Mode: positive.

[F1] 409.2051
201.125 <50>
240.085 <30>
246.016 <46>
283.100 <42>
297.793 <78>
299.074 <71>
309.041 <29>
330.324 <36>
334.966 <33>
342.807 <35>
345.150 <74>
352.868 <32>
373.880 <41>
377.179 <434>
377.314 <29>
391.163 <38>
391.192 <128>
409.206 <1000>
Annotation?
Tentative composition C23H26FN4O2+. RT 7.4 min.
Peak formulas, by exact mass: m/z 409.206 precursor; m/z 391.192 C23H24FN4O+ loss of H2O; m/z 377.179 C22H22FN4O+ loss of CH4O; m/z 345.150 C21H18FN4+ loss of C2H8O2; m/z 283.100 C15H12FN4O+

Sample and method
MS platform: 6545 Q-TOF LC/MS
Run type: pooled QC
Project: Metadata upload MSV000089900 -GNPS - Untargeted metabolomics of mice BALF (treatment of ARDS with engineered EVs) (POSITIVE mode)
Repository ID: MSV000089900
